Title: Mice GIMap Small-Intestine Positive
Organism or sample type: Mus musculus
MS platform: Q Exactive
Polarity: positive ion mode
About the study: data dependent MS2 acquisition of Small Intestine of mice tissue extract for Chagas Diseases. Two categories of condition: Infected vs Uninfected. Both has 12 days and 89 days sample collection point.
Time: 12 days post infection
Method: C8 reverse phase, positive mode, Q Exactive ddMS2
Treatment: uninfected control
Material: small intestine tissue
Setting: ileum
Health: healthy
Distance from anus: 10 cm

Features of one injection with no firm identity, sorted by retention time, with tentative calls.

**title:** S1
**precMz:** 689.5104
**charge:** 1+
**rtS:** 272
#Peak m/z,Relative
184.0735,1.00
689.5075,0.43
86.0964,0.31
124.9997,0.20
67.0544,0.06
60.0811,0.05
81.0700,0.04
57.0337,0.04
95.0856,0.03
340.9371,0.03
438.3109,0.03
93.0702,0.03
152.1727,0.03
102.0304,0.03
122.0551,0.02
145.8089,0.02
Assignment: By mass alone: 86.0964 C5H12N+, 67.0544 C5H7+. Formula: undetermined. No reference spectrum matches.

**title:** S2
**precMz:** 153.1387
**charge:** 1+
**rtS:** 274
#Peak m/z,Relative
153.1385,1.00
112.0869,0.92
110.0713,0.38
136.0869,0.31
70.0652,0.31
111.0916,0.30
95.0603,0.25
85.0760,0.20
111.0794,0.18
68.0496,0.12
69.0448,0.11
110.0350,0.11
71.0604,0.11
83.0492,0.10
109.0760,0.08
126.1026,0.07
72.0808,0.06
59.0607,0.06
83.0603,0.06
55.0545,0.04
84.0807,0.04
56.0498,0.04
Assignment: Precursor loses C3H6 to 111.0916, C5H8 to 85.0760. Ion formula C9H17N2+; adduct and structure open.

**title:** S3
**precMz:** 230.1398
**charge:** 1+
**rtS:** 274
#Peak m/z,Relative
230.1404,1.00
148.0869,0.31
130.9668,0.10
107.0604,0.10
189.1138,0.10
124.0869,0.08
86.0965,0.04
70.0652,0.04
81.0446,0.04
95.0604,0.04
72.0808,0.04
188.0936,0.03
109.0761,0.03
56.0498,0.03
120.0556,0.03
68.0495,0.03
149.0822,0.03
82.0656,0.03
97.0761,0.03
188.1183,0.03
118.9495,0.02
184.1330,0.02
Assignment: Precursor loses C3H6 to 188.0936. Tentative composition C12H16N5+.

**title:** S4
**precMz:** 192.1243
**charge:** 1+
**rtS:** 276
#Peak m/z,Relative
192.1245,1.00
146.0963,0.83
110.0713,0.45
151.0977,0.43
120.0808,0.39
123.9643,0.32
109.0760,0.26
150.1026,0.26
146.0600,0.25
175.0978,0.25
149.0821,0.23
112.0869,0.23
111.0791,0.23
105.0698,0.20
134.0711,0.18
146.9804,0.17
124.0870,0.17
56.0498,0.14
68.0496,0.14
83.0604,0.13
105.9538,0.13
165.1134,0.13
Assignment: Precursor loses NH3 to 175.0978, HCN to 165.1134. Tentative composition C9H14N5+.

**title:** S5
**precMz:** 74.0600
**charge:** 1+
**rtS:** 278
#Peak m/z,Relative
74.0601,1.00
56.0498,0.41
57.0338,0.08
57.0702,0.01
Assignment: Precursor loses NH3 to 57.0338, H2O to 56.0498. [M+H]+ of C3H7NO; best candidate, uncertain: Aminoacetone, CC(=O)CN.
Possible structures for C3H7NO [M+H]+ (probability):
0.52 Aminoacetone, CC(=O)CN
0.48 not listed

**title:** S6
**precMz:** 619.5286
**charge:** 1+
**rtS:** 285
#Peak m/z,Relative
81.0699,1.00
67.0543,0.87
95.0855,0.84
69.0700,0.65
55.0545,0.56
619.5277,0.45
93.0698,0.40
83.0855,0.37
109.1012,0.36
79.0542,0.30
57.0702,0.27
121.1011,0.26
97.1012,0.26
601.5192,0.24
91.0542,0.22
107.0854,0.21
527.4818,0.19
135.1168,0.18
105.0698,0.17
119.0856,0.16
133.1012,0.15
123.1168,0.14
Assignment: Precursor loses H2O to 601.5192. C39H71O5+; most likely C39H70O5 as [M+H]+. No structure assigned.

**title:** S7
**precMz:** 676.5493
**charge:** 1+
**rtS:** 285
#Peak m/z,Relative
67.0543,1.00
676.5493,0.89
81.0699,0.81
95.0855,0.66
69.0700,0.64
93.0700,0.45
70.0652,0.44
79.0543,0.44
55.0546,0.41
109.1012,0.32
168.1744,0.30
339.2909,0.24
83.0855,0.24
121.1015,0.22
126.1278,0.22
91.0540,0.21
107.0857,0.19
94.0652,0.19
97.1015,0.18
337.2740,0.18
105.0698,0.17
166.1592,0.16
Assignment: By mass alone: 95.0855 C7H11+, 93.0700 C7H9+, 81.0699 C6H9+, 69.0700 C5H9+, 67.0543 C5H7+. Candidate ion formulas, none certain: C41H74NO6+, score 0.63. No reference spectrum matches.

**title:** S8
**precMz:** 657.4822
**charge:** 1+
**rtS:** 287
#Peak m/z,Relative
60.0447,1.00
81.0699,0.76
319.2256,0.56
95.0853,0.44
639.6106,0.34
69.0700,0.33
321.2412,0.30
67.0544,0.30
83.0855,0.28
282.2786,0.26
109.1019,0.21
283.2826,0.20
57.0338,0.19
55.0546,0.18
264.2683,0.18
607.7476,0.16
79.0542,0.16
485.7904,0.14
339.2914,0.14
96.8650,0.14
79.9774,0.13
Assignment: Tentative composition C39H70KO5+. This ion alone may not settle the call.

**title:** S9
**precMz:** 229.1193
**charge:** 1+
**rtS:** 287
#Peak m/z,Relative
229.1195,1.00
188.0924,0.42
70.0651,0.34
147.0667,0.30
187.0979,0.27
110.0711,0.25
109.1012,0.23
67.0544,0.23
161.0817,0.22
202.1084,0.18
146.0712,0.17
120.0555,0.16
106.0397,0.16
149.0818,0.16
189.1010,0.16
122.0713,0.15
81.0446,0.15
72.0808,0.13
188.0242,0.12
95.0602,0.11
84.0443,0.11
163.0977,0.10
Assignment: Precursor loses HCN to 202.1084. Tentative composition C11H13N6+.

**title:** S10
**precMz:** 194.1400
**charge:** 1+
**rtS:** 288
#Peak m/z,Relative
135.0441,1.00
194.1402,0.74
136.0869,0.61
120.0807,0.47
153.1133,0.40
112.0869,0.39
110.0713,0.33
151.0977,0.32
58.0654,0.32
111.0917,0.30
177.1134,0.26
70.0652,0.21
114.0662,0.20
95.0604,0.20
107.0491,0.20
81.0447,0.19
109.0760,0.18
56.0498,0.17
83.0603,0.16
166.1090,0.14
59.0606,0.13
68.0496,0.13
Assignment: Precursor loses NH3 to 177.1134, C2H4 to 166.1090. Tentative composition C9H16N5+.

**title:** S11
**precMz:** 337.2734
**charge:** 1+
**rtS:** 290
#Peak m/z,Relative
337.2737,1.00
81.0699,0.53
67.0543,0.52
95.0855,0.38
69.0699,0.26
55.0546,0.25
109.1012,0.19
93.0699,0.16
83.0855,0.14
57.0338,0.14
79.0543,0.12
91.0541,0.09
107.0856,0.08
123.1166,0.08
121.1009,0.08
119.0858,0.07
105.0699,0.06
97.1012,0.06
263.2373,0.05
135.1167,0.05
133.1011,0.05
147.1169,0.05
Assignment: Probably MG 18:2, C21H38O4, as [M+H-H2O]+.

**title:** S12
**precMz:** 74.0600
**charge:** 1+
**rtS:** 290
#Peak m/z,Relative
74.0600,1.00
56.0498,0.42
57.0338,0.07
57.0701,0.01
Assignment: Precursor loses NH3 to 57.0338, H2O to 56.0498. [M+H]+ of C3H7NO; best candidate, uncertain: Aminoacetone, CC(=O)CN.
Possible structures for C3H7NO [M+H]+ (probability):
0.52 Aminoacetone, CC(=O)CN
0.48 not listed

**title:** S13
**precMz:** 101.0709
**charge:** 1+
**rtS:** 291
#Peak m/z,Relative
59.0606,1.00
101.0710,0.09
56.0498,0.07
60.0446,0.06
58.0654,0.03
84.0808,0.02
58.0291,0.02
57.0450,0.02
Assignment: Precursor loses C2H2O to 59.0606. C4H9N2O+; most likely C4H8N2O as [M+H]+. No structure assigned.

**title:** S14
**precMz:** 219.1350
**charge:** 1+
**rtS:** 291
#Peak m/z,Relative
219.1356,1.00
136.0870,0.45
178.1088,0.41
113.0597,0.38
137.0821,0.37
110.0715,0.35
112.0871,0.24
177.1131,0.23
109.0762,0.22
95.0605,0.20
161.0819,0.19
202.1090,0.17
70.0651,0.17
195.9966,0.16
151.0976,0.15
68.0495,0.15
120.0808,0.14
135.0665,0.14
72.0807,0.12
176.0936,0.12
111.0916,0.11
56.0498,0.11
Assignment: Precursor loses NH3 to 202.1090. Tentative composition C10H15N6+.

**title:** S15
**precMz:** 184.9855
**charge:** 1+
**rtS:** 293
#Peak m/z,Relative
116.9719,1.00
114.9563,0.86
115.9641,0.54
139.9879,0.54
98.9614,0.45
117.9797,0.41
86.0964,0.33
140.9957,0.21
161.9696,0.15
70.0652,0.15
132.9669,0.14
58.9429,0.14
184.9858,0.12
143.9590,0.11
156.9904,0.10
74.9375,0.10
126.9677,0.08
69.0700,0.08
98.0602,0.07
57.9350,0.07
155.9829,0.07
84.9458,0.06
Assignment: Reads as inorganic or metal-containing ion.

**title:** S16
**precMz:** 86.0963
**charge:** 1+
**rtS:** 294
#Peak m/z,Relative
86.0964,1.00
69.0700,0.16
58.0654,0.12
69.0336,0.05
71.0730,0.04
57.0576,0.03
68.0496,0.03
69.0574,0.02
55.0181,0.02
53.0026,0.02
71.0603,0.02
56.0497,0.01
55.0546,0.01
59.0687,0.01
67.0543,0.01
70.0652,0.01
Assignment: Precursor loses NH3 to 69.0700, C2H4 to 58.0654. C5H12N+; most likely C5H11N as [M+H]+. No structure assigned. Likely class: Organonitrogen compounds.

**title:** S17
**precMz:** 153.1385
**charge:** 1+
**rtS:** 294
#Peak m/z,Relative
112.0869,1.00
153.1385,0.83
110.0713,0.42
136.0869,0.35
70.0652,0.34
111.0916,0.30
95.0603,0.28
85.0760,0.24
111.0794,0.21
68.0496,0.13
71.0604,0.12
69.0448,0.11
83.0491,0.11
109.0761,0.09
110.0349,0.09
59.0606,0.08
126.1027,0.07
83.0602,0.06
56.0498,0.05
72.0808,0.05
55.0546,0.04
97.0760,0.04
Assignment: Precursor loses C3H6 to 111.0916, C5H8 to 85.0760. Tentative composition C9H17N2+.

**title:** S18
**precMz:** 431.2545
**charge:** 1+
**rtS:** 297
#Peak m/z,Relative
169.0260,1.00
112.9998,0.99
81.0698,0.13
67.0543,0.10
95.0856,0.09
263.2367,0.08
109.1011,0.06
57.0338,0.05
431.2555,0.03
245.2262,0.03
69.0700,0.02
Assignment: Tentative composition C20H41NaO6P+. This scan alone may not settle the call.
Possible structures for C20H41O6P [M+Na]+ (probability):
0.11 CCCCCCCCCCCCCCCC1OCC(COP(=O)(O)OC)O1 (in silico)
0.89 not listed

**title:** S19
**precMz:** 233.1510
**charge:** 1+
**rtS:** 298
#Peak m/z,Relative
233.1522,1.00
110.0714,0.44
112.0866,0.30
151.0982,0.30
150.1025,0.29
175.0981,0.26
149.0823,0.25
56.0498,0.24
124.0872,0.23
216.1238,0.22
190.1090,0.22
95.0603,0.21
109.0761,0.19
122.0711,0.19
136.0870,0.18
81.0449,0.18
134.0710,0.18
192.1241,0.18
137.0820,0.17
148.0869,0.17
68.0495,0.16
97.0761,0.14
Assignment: Precursor loses NH3 to 216.1238. Ion formula C11H17N6+; adduct and structure open. This scan alone may not settle the call.

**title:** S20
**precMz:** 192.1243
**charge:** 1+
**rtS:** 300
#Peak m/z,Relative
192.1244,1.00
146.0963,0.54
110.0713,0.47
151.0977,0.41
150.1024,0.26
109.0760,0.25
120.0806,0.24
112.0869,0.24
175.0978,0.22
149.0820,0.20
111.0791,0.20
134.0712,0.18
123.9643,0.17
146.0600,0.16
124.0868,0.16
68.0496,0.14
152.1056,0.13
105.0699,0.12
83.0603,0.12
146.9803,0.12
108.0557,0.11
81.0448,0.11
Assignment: Precursor loses NH3 to 175.0978. Tentative composition C9H14N5+.

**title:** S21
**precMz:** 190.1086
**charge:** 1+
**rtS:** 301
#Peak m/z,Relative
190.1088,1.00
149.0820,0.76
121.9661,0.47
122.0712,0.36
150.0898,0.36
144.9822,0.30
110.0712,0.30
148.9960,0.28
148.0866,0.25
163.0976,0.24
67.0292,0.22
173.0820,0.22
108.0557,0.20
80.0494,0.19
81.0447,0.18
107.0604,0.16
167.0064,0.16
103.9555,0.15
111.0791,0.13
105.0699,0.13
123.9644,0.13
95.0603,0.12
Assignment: Precursor loses NH3 to 173.0820, HCN to 163.0976. Ion formula C9H12N5+; adduct and structure open. This scan alone may not settle the call.

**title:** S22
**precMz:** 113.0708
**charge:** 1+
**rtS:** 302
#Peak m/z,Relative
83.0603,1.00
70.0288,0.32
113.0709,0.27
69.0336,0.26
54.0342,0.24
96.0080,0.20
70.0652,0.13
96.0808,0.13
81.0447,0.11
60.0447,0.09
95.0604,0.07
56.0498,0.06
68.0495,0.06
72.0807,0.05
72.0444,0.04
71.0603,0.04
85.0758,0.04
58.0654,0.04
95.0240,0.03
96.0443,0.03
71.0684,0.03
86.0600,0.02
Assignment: Precursor loses CH2O to 83.0603, CH4O to 81.0447, HNCO to 70.0652. C5H9N2O+; most likely C5H8N2O as [M+H]+. No structure assigned.
Possible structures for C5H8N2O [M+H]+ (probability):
0.13 2H-pyrimidin-1-ylmethanol, OCN1C=CC=NC1
0.87 not listed
